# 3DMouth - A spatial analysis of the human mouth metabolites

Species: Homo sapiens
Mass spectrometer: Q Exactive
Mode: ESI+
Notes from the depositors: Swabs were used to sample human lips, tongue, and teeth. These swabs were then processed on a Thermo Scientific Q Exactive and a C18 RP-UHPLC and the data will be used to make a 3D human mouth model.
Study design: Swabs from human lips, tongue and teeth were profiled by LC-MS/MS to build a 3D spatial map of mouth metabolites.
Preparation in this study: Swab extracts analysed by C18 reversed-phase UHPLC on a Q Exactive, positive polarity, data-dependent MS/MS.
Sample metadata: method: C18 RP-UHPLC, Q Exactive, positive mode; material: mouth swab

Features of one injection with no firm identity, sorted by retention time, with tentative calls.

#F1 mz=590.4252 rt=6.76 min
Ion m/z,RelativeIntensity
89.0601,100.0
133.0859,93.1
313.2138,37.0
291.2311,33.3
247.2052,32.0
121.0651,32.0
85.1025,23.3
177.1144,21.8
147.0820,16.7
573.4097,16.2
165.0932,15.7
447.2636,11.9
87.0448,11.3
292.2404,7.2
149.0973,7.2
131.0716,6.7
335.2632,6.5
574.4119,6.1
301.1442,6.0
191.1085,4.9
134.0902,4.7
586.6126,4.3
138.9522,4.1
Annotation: [M+NH4]+ of C31H56O9; best candidate, uncertain: CCCCCCCCCc1ccc(OCCOCCOCCOCCOCCOCCOCCOCCO)cc1. Class: Phenol ethers. This scan alone may not settle the call. Confidence 0.58.
Peak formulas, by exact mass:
- m/z 301.1442 C18H21O4+
- m/z 191.1085 C12H15O2+
- m/z 149.0973 C10H13O+
- m/z 147.0820 C10H11O+
- m/z 131.0716 C6H11O3+
- m/z 121.0651 C8H9O+
- m/z 87.0448 C4H7O2+
- m/z 85.1025 C6H13+
Chance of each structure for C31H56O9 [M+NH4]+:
- CCCCCCCCCc1ccc(OCCOCCOCCOCCOCCOCCOCCOCCO)cc1 0.58
- not listed 0.42

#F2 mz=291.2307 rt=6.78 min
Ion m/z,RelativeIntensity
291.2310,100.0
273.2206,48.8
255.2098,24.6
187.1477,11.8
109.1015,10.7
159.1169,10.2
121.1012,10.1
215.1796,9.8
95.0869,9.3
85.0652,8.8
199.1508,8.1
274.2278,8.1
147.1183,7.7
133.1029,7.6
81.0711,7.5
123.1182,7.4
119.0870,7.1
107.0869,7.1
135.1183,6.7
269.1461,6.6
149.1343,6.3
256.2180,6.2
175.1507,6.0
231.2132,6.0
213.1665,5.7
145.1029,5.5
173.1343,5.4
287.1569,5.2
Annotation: Fragments with one fitting formula: 159.1169 C12H15+, 123.1182 C9H15+, 121.1012 C9H13+, 109.1015 C8H13+, 85.0652 C5H9O+.

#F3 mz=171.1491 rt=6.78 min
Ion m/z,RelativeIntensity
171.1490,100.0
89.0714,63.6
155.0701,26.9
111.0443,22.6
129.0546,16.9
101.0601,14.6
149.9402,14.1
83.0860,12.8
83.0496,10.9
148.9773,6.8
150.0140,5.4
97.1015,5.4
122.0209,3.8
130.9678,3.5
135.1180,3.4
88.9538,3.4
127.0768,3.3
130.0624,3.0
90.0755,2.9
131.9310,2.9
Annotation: Ion C9H19N2O+, likely [M+H]+ of C9H18N2O; structure open.

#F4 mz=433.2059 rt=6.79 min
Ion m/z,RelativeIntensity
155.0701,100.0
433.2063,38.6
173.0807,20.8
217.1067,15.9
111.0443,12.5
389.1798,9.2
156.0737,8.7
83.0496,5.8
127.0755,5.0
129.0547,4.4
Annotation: [2M+H]+ of C10H16O5; best candidate, uncertain: Lactone G (AA-DEG), O=C1CCCCC(=O)OCCOCCO1. Another ion of the same compound would help confirm this. Confidence 0.58.
Peak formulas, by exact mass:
- m/z 433.2063 C20H33O10+ precursor
- m/z 173.0807 C8H13O4+
- m/z 155.0701 C8H11O3+
- m/z 129.0547 C6H9O3+
- m/z 127.0755 C7H11O2+
- m/z 111.0443 C6H7O2+
- m/z 83.0496 C5H7O+

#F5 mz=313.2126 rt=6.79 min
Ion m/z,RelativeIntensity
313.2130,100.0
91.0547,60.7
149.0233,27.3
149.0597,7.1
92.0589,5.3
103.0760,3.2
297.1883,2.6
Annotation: Fragments with one fitting formula: 103.0760 C5H11O2+, 91.0547 C7H7+. Often a marker: 91.0547 (benzyl or tropylium); isomers are possible.

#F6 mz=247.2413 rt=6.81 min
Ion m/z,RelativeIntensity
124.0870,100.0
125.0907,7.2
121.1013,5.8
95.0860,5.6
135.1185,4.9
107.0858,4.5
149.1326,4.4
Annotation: The ion is C18H31+. This scan alone may not settle the call. Some main peaks are unassigned, so the spectrum may be mixed.

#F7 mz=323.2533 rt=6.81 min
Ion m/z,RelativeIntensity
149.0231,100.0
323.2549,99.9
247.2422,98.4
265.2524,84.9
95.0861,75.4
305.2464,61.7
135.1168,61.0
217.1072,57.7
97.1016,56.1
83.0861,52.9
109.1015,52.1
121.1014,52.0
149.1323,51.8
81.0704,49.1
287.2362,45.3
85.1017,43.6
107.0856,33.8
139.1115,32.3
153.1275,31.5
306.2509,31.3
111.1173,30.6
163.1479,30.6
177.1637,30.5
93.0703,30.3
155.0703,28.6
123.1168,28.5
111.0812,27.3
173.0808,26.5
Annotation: Fragments with one fitting formula: 135.1168 C10H15+, 123.1168 C9H15+, 121.1014 C9H13+, 111.1173 C8H15+, 111.0812 C7H11O+, 109.1015 C8H13+, 107.0856 C8H11+, 97.1016 C7H13+, 95.0861 C7H11+, 93.0703 C7H9+, 85.1017 C6H13+, 83.0861 C6H11+, 81.0704 C6H9+.

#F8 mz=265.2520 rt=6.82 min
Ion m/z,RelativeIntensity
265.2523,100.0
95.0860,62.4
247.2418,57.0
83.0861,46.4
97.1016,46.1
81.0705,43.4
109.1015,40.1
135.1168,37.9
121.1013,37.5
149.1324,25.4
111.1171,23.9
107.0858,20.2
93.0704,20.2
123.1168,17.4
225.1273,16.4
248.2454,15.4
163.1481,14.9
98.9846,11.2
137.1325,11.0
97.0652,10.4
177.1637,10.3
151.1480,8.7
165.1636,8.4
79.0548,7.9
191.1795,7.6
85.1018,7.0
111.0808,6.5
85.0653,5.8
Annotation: The ion is C18H33O+. Class: Fatty Acyls. Confidence 1.00.
Peak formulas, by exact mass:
- m/z 265.2523 C18H33O+ precursor
- m/z 191.1795 C14H23+ (C4H10O lost)
- m/z 177.1637 C13H21+ (C5H12O lost)
- m/z 165.1636 C12H21+
- m/z 163.1481 C12H19+
- m/z 151.1480 C11H19+
- m/z 149.1324 C11H17+
- m/z 137.1325 C10H17+
- m/z 135.1168 C10H15+
- m/z 123.1168 C9H15+
- m/z 121.1013 C9H13+
- m/z 111.1171 C8H15+
- m/z 111.0808 C7H11O+
- m/z 109.1015 C8H13+
- m/z 107.0858 C8H11+
- m/z 97.1016 C7H13+
- m/z 97.0652 C6H9O+
- m/z 95.0860 C7H11+
- m/z 93.0704 C7H9+
- m/z 85.1018 C6H13+
- m/z 85.0653 C5H9O+
- m/z 83.0861 C6H11+
- m/z 81.0705 C6H9+
- m/z 79.0548 C6H7+

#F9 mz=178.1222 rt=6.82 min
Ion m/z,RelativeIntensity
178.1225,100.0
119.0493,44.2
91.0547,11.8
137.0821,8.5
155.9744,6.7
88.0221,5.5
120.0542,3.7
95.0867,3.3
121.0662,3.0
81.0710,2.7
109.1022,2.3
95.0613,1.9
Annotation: The ion is C11H16NO+. This scan alone may not settle the call. Confidence 0.98.
Peak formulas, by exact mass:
- m/z 178.1225 C11H16NO+ precursor
- m/z 121.0662 C8H9O+ (C3H7N lost)
- m/z 119.0493 C8H7O+ (C3H9N lost)
- m/z 109.1022 C8H13+ (C3H3NO lost)
- m/z 95.0867 C7H11+ (C4H5NO lost)
- m/z 91.0547 C7H7+ (C4H9NO lost)
- m/z 81.0710 C6H9+ (C5H7NO lost)

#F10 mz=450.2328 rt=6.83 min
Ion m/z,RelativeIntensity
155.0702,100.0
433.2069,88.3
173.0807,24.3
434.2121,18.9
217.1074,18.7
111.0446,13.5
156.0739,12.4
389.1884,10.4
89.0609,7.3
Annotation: Likely 1,4,7,14,17,20-hexaoxacyclohexacosane-8,13,21,26-tetrone, O=C1CCCCC(=O)OCCOCCOC(=O)CCCCC(=O)OCCOCCO1 (C20H32O10, [M+NH4]+). Class: Carboxylic acids and derivatives. Confidence 0.74.
Peak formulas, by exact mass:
- m/z 433.2069 C20H33O10+ (NH3 lost)
- m/z 217.1074 C10H17O5+
- m/z 173.0807 C8H13O4+
- m/z 155.0702 C8H11O3+
- m/z 111.0446 C6H7O2+
- m/z 89.0609 C4H9O2+
Chance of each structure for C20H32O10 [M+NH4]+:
- 1,4,7,14,17,20-hexaoxacyclohexacosane-8,13,21,26-tetrone, O=C1CCCCC(=O)OCCOCCOC(=O)CCCCC(=O)OCCOCCO1 0.74
- not listed 0.26

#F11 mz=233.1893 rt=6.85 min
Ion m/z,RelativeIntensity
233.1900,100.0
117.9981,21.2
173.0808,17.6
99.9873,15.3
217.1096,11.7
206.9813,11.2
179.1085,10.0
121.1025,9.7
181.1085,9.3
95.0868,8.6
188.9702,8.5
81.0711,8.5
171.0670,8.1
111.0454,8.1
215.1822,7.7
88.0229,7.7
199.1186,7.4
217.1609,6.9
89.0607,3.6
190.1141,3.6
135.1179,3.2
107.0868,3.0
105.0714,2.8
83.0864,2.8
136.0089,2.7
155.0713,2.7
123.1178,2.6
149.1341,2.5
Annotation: Ion formula probably C16H25O+. This scan alone may not settle the call.

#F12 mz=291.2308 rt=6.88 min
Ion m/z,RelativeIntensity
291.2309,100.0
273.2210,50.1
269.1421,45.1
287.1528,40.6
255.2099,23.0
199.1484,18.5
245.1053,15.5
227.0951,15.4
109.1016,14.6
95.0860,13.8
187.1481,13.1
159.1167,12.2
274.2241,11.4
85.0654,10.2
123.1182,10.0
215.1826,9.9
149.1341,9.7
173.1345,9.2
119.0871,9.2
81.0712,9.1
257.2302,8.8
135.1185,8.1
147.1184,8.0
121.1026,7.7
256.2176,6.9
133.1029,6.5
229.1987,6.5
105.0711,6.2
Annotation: Mass differences fit H2O to 273.2210. Fragments with one fitting formula: 159.1167 C12H15+, 123.1182 C9H15+, 109.1016 C8H13+, 95.0860 C7H11+, 85.0654 C5H9O+.

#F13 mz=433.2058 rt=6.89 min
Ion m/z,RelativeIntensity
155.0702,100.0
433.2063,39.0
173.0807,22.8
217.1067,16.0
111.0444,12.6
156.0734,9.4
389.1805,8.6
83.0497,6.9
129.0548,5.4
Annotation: [2M+H]+ of C10H16O5; best candidate, uncertain: Lactone G (AA-DEG), O=C1CCCCC(=O)OCCOCCO1. Another ion of the same compound would help confirm this. Confidence 0.58.
Peak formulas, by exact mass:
- m/z 433.2063 C20H33O10+ precursor
- m/z 389.1805 C18H29O9+ (C2H4O lost)
- m/z 173.0807 C8H13O4+
- m/z 155.0702 C8H11O3+
- m/z 129.0548 C6H9O3+
- m/z 111.0444 C6H7O2+
- m/z 83.0497 C5H7O+

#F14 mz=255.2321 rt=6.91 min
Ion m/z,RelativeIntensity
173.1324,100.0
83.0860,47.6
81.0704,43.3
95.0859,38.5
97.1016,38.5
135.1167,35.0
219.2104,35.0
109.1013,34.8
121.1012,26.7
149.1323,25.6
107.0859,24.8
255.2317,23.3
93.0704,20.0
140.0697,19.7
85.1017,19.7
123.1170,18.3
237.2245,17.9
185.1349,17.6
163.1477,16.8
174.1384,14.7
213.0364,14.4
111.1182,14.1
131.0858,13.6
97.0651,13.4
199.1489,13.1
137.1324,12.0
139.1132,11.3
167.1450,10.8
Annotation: The ion is C16H31O2+. Confidence 1.00.
Peak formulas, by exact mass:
- m/z 255.2317 C16H31O2+ precursor
- m/z 139.1132 C9H15O+
- m/z 137.1324 C10H17+
- m/z 135.1167 C10H15+
- m/z 123.1170 C9H15+
- m/z 121.1012 C9H13+
- m/z 111.1182 C8H15+
- m/z 109.1013 C8H13+
- m/z 107.0859 C8H11+
- m/z 97.1016 C7H13+
- m/z 97.0651 C6H9O+
- m/z 95.0859 C7H11+
- m/z 93.0704 C7H9+
- m/z 85.1017 C6H13+
- m/z 83.0860 C6H11+
- m/z 81.0704 C6H9+

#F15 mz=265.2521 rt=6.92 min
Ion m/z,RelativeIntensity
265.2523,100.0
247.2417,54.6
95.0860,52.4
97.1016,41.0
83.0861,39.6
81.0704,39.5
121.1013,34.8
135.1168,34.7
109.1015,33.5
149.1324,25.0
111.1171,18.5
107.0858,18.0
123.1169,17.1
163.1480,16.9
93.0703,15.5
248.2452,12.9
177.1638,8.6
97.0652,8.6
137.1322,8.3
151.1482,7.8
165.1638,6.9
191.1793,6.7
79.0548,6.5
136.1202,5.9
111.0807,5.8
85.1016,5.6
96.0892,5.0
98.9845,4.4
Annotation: The ion is C18H33O+. Class: Fatty Acyls. Confidence 1.00.
Peak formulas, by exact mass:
- m/z 265.2523 C18H33O+ precursor
- m/z 191.1793 C14H23+ (C4H10O lost)
- m/z 177.1638 C13H21+ (C5H12O lost)
- m/z 165.1638 C12H21+
- m/z 163.1480 C12H19+
- m/z 151.1482 C11H19+
- m/z 149.1324 C11H17+
- m/z 137.1322 C10H17+
- m/z 135.1168 C10H15+
- m/z 123.1169 C9H15+
- m/z 121.1013 C9H13+
- m/z 111.1171 C8H15+
- m/z 111.0807 C7H11O+
- m/z 109.1015 C8H13+
- m/z 107.0858 C8H11+
- m/z 97.1016 C7H13+
- m/z 97.0652 C6H9O+
- m/z 95.0860 C7H11+
- m/z 93.0703 C7H9+
- m/z 85.1016 C6H13+
- m/z 83.0861 C6H11+
- m/z 81.0704 C6H9+
- m/z 79.0548 C6H7+

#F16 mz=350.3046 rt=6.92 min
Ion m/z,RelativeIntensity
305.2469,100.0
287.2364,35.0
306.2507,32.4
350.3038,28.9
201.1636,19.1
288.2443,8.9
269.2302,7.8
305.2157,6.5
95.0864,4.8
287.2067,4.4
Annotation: Ion formula probably C22H40NO2+. This scan alone may not settle the call.

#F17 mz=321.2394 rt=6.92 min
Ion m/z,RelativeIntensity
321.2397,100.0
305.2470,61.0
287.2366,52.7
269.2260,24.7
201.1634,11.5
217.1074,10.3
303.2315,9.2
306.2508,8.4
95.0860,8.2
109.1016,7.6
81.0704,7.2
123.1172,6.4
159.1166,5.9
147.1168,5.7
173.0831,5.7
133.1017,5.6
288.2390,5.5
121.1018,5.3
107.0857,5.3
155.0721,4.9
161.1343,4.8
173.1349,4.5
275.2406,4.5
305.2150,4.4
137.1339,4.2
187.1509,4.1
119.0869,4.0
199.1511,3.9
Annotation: Ion formula probably C18H34NaO3+.

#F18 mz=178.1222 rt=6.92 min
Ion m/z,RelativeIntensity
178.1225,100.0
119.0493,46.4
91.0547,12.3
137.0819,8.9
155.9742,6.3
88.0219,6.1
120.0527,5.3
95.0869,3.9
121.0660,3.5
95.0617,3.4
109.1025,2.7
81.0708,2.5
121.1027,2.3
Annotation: The ion is C11H16NO+. This scan alone may not settle the call. Confidence 0.94.
Peak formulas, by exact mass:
- m/z 178.1225 C11H16NO+ precursor
- m/z 121.1027 C9H13+ (C2H3NO lost)
- m/z 121.0660 C8H9O+ (C3H7N lost)
- m/z 119.0493 C8H7O+ (C3H9N lost)
- m/z 109.1025 C8H13+ (C3H3NO lost)
- m/z 95.0869 C7H11+ (C4H5NO lost)
- m/z 91.0547 C7H7+ (C4H9NO lost)
- m/z 81.0708 C6H9+ (C5H7NO lost)

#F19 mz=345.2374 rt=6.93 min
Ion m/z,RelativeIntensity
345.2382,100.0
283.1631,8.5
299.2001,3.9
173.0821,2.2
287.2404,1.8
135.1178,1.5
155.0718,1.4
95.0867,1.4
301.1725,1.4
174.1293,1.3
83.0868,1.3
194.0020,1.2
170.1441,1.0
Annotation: Fragments with one fitting formula: 174.1293 C12H16N+, 135.1178 C10H15+, 95.0867 C7H11+.
